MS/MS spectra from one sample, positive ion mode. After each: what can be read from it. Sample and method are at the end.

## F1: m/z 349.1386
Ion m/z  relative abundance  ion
349.1384  35  C17H21N2O6+ (precursor)
332.1283  15
331.1269  100  C17H19N2O5+ (H2O lost)
319.1219  6
318.1183  8
317.1113  21  C16H17N2O5+ (CH4O lost)
314.0988  6  C17H16NO5+ (H2O + NH3 lost)
313.1171  6  C17H17N2O4+ (2 H2O lost)
301.1100  9
300.1068  31
299.1006  87  C16H15N2O4+ (CH6O2 lost)
281.0944  10
272.1067  8
271.1059  17  C15H15N2O3+ (C2H6O3 lost)
258.0983  9
257.0901  4  C14H13N2O3+ (C3H8O3 lost)
254.0963  6
253.0959  10  C15H13N2O2+ (C2H8O4 lost)
243.1110  5  C14H15N2O2+
240.0846  6
239.0797  14  C14H11N2O2+
227.1162  22  C14H15N2O+
226.0849  5  C14H12NO2+
225.1019  6  C14H13N2O+
213.1042  4
212.0931  4
211.0864  10  C13H11N2O+
197.1016  9
196.0946  10  C10H14NO3+
193.0707  4  C7H13O6+
182.0808  13  C9H12NO3+
165.0539  5  C9H9O3+
164.0701  4  C9H10NO2+
136.0748  11  C8H10NO+
129.1018  4  C6H13N2O+
120.0804  5  C8H10N+
Ion C17H21N2O6+, likely [M+H]+ of C17H20N2O6; structure open. (p = 0.87). Elutes at 168 s.

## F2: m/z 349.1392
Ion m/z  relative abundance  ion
349.1383  29  C17H21N2O6+ (precursor)
333.1331  5
332.1285  22
331.1278  100  C17H19N2O5+ (H2O lost)
318.1187  16
317.1103  20  C16H17N2O5+ (CH4O lost)
314.1060  7
313.1189  10  C17H17N2O4+ (2 H2O lost)
301.1078  8
300.1076  42
299.1017  93  C16H15N2O4+ (CH6O2 lost)
281.0928  18  C16H13N2O3+ (CH8O3 lost)
271.1063  19  C15H15N2O3+ (C2H6O3 lost)
258.0992  6
255.1140  5
254.0936  6
253.0955  15  C15H13N2O2+ (C2H8O4 lost)
243.0801  8
241.0986  5
239.0810  17  C14H11N2O2+
227.1167  14  C14H15N2O+
226.0721  5
225.0999  5  C14H13N2O+
213.1001  5  C13H13N2O+
212.0915  7
211.0883  19
207.1131  5  C11H15N2O2+
202.1235  5
198.0553  6  C12H8NO2+
197.1031  13
196.0949  11  C10H14NO3+
183.0863  8  C6H15O6+
182.0799  12  C9H12NO3+
164.0704  5  C9H10NO2+
136.0762  9  C8H10NO+
116.0696  5  C5H10NO2+
Ion C17H21N2O6+, likely [M+H]+ of C17H20N2O6; structure open. (p = 0.87). Elutes at 170 s.

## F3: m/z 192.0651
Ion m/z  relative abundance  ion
147.0622  12
146.0596  100  C9H8NO+ (CH2O2 lost)
135.0414  5
132.0423  19  C8H6NO+ from *C1C(O)=Nc2ccccc21
129.0497  12
128.0484  84  C9H6N+ (CH2O2 + H2O lost)
118.0649  9  C8H8N+ (C2H2O3 lost)
Likely (2-oxo-2,3-dihydro-1H-indol-3-yl)acetic acid, O=C(O)CC1C(O)=Nc2ccccc21 (C10H9NO3, [M+H]+). This scan alone may not settle the call. (p = 0.82). Elutes at 170 s.
Candidates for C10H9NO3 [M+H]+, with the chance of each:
- (2-oxo-2,3-dihydro-1H-indol-3-yl)acetic acid, O=C(O)CC1C(O)=Nc2ccccc21, p=0.82
- something else, p=0.18

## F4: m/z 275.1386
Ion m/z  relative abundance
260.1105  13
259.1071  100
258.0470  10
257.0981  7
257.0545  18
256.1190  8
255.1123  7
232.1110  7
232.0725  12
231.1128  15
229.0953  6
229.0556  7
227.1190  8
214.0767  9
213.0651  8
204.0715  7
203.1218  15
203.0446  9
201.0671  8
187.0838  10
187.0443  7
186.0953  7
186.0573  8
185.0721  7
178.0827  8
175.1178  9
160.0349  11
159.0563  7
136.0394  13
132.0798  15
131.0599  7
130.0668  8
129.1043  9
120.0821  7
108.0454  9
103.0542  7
Candidate ion formulas, none certain: C15H19N2O3+, score 0.22. Fragments with one fitting formula: 103.0542 C8H7+. Elutes at 172 s.

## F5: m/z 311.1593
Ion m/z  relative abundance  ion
311.1586  70  C15H23N2O5+ (precursor)
309.1781  22
309.1140  5
293.1466  10  C15H21N2O4+ (H2O lost)
279.1352  5
264.1238  5  C14H18NO4+ (CH5NO lost)
252.1023  4
251.0907  13  C13H15O5+ (C2H8N2 lost)
221.1286  4  C12H17N2O2+ (C3H6O3 lost)
212.1085  6
211.1074  16  C10H15N2O3+
211.0545  5
210.1301  7
209.1281  22  C11H17N2O2+
208.0998  5
207.0657  8  C11H11O4+
194.1021  4  C7H16NO5+
193.0955  32  C10H13N2O2+
180.0649  7  C9H10NO3+
166.0485  55  C8H8NO3+
151.0874  6
149.0661  7
148.0381  100  C8H6NO2+
136.0739  6  C8H10NO+
136.0415  6
134.1026  4
129.1012  11  C6H13N2O+
120.0798  20  C8H10N+
120.0420  23
116.0700  5  C5H10NO2+
112.0391  9  C5H6NO2+
110.0679  6
Tentative composition C15H23N2O5+. (p = 0.64). Elutes at 175 s.

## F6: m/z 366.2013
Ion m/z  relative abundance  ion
366.2042  26  C18H28N3O5+ (precursor)
348.0827  29
347.1519  25
331.0891  24
306.1541  31
261.0489  24
251.1087  26
247.1118  38
227.0782  31
221.1303  42  C17H17+
219.0820  26
216.0593  26  C7H10N3O5+
190.0671  30
186.1221  24  C8H16N3O2+
186.0881  36
182.0840  59
178.0509  37
177.0520  24
176.1085  29
173.1326  25  C13H17+
166.0489  49  C8H8NO3+
165.0536  25  C9H9O3+
164.0671  26
157.1328  100  C8H17N2O+
157.0955  27  C7H13N2O2+
146.0966  24  C10H12N+
146.0587  26  C9H8NO+
146.0150  26
144.0638  25  C6H10NO3+
140.0692  26  C7H10NO2+
136.0719  61  C3H10N3O3+
129.1020  41  C6H13N2O+
120.0774  34
110.0727  29
103.0546  47  C8H7+
93.0838  27
Ion C18H28N3O5+, likely [M+H]+ of C18H27N3O5; structure open. This scan alone may not settle the call. (p = 0.71). Elutes at 176 s.
Candidates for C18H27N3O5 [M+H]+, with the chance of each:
- Tyr-Ala-Leu, CC(C)CC(NC(=O)C(C)NC(=O)C(N)Cc1ccc(O)cc1)C(=O)O, p=0.12
- Ala-Tyr-Leu, CC(C)CC(NC(=O)C(Cc1ccc(O)cc1)NC(=O)C(C)N)C(=O)O, p=0.06
- Tyr-Ala-Ile, CCC(C)C(NC(=O)C(C)NC(=O)C(N)Cc1ccc(O)cc1)C(=O)O, p=0.05
- Ala-Tyr-Ile, CCC(C)C(NC(=O)C(Cc1ccc(O)cc1)NC(=O)C(C)N)C(=O)O, p=0.04
- Tyr-Leu-Ala, CC(C)CC(NC(=O)C(N)Cc1ccc(O)cc1)C(=O)NC(C)C(=O)O, p=0.03
- something else, p=0.70

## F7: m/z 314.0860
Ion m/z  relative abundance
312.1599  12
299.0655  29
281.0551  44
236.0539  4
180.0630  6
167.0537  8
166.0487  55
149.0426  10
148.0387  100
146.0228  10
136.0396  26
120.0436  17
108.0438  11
Unassigned. Elutes at 178 s.

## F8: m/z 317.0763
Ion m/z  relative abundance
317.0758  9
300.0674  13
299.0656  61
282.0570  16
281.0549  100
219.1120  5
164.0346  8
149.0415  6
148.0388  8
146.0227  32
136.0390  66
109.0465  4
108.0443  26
Neutral losses: H2O to 299.0656, 2 H2O to 281.0549. Elutes at 179 s.

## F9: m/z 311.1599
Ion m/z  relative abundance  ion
311.1599  96  C15H23N2O5+ (precursor)
309.1786  21
294.1498  5
293.1470  19  C15H21N2O4+ (H2O lost)
251.0910  9  C13H15O5+ (C2H8N2 lost)
212.1084  5
211.1070  40  C10H15N2O3+
209.1282  21  C11H17N2O2+
207.0638  7  C11H11O4+
194.1017  4
193.0962  28  C10H13N2O2+
176.0577  4
175.0849  7  C10H11N2O+
175.0371  5
166.0488  40  C8H8NO3+
149.0701  8  C8H9N2O+
148.0385  100  C8H6NO2+
147.0883  10
135.0325  5
129.1045  6
120.0813  5  C8H10N+
120.0449  11  C7H6NO+
112.0396  14  C5H6NO2+
111.0544  8  C5H7N2O+
101.0606  8  C5H9O2+
Tentative composition C15H23N2O5+. (p = 0.64). Elutes at 180 s.

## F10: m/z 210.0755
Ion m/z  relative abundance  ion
193.0681  7
192.0643  33  C10H10NO3+ (H2O lost)
164.0686  5  C9H10NO2+ (CH2O2 lost)
137.0425  7
136.0386  100  C7H6NO2+ (C3H6O2 lost)
109.0462  7
108.0445  56  C6H6NO+
Likely 2-hydroxy-5-(propanoylamino)benzoic acid, CCC(=O)Nc1ccc(O)c(C(=O)O)c1 (C10H11NO4, [M+H]+). Likely class: Benzene and substituted derivatives. (p = 0.79). Elutes at 182 s.
Candidates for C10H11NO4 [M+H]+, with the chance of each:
- 2-hydroxy-5-(propanoylamino)benzoic acid, CCC(=O)Nc1ccc(O)c(C(=O)O)c1, p=0.79
- something else, p=0.21

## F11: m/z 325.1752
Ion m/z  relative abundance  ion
325.1752  100  C16H25N2O5+ (precursor)
309.1299  3
307.1639  9  C16H23N2O4+ (H2O lost)
290.1526  3
289.1715  3
281.0980  2
278.0947  3
263.0851  2
251.1297  2
236.1020  3
227.0936  3
226.1212  6  C15H16NO+ (CH9NO4 lost)
225.1217  36  C11H17N2O3+
224.1157  3
208.1145  7
207.1115  29  C11H15N2O2+
195.1083  3
181.0980  7
166.0559  2
165.1003  3  C9H13N2O+
164.0892  3
164.0633  2
163.0845  6  C9H11N2O+
146.0619  3
138.0738  2
137.0675  3
136.0381  3  C7H6NO2+
132.0441  3  C8H6NO+
129.1025  7  C6H13N2O+
126.0540  11  C6H8NO2+
125.0691  11  C6H9N2O+
124.0618  6
120.0796  3  C8H10N+
118.0698  2
110.0658  3
101.0609  3
Ion C16H25N2O5+, likely [M+H]+ of C16H24N2O5; structure open. This scan alone may not settle the call. (p = 0.75). Elutes at 184 s.
Candidates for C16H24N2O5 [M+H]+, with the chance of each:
- CC(C)(C)OC(=O)N1C(=O)CCC2(CNCC3(CC3)OC2)C1=O, p=0.11
- something else, p=0.89

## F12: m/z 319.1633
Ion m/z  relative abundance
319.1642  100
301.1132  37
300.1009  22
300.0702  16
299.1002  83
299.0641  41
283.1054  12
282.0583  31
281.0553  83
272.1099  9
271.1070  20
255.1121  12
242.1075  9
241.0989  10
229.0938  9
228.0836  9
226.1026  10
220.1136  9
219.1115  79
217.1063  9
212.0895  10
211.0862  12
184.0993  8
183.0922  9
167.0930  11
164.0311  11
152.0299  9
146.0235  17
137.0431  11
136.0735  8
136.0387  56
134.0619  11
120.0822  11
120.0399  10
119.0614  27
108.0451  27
Unknown. Elutes at 185 s.

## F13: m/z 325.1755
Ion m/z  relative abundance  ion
325.1750  100  C16H25N2O5+ (precursor)
307.1648  12  C16H23N2O4+ (H2O lost)
294.0608  2
289.1502  2
226.1261  5
225.1228  44  C11H17N2O3+
208.1147  5
207.1122  32  C11H15N2O2+
189.1016  4  C11H13N2O+
181.0947  3  C9H13N2O2+
165.1022  2  C9H13N2O+
163.0861  4  C9H11N2O+
151.0888  2
129.1009  3  C6H13N2O+
126.0541  14  C6H8NO2+
125.0700  5  C6H9N2O+
124.0630  5
110.0723  2
101.0613  3
Ion C16H25N2O5+, likely [M+H]+ of C16H24N2O5; structure open. This scan alone may not settle the call. (p = 0.72). Elutes at 189 s.

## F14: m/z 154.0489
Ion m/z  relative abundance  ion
154.0478  6  C7H8NO3+ (precursor)
138.9588  9
137.0348  6
136.0763  10
136.0395  60  C7H6NO2+ (H2O lost)
121.0818  9
118.9240  9
113.9715  15
111.9834  9
109.0703  11
109.0476  18
108.0449  100  C6H6NO+ (CH2O2 lost)
107.0310  9
106.0237  9
97.9319  9
97.0526  11
94.0836  8
79.8750  11
Ion C7H8NO3+, likely [M+H]+ of C7H7NO3; structure open. This scan alone may not settle the call. (p = 0.85). Elutes at 193 s.

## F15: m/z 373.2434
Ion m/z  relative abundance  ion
355.0969  30
353.1628  29
353.1179  24
353.0779  37
337.0804  23
286.1416  25
284.1158  28
284.1029  26
258.0754  24
247.1360  24
234.1087  25  C8H16N3O5+
233.1665  22
230.0331  23
227.0919  22  C11H15O5+
215.1348  22
215.0174  25
214.1531  32  C10H20N3O2+
211.1442  21  C11H19N2O2+
204.0654  26  C11H10NO3+
199.0644  24
197.1283  67  C10H17N2O2+
196.1437  100  C10H18N3O+
190.0867  22  C11H12NO2+
170.1134  27
166.0502  35  C8H8NO3+
164.0737  30
162.0540  49  C9H8NO2+
156.0989  29
156.0821  33
148.0390  51  C8H6NO2+
136.0401  25
132.0778  22
129.1006  48  C6H13N2O+
129.0675  29
120.0821  42
116.0698  22  C5H10NO2+
Ion C17H33N4O5+, likely [M+H]+ of C17H32N4O5; structure open. This scan alone may not settle the call. (p = 0.81). Elutes at 201 s.

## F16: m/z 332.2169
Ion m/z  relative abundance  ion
317.1206  17
302.0623  4
299.1140  8
295.0678  6
269.0849  8
267.1351  5
267.1090  5
255.1185  5
251.0663  7
243.1437  4
235.0955  5
233.1287  19  C13H17N2O2+ (C2H13NO3 lost)
232.0953  4
231.0886  4
229.1205  4
223.0743  12
214.0506  4
195.0789  4
194.0731  4
188.1070  4  C12H14NO+
174.1327  6
173.1267  100  C8H17N2O2+
164.0278  5  C3H6N3O5+
162.0518  6
159.0869  6
146.0618  4
136.0710  5  C3H10N3O3+
135.0580  6
133.0731  8
130.0679  7
129.1038  6
128.1062  8  C7H14NO+
120.0818  8
116.0724  6
105.0652  5  C3H9N2O2+
103.0567  4
Ion C15H30N3O5+, likely [M+H]+ of C15H29N3O5; structure open. This scan alone may not settle the call. (p = 0.72). Elutes at 201 s.
Candidates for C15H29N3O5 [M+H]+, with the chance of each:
- Ser-Ile-Ile, CCC(C)C(NC(=O)C(NC(=O)C(N)CO)C(C)CC)C(=O)O, p=0.11
- Ser-Leu-Leu, CC(C)CC(NC(=O)C(CC(C)C)NC(=O)C(N)CO)C(=O)O, p=0.08
- Ser-Ile-Leu, CCC(C)C(NC(=O)C(N)CO)C(=O)NC(CC(C)C)C(=O)O, p=0.06
- Thr-Val-Leu, CC(C)CC(NC(=O)C(NC(=O)C(N)C(C)O)C(C)C)C(=O)O, p=0.05
- Thr-Val-Ile, CCC(C)C(NC(=O)C(NC(=O)C(N)C(C)O)C(C)C)C(=O)O, p=0.05
- something else, p=0.65

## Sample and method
Source: Homo sapiens
Instrument: maXis
Study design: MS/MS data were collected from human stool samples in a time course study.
Material: stool
Method: maXis instrument, MS/MS
Title: Human Stool Study from Human Stool
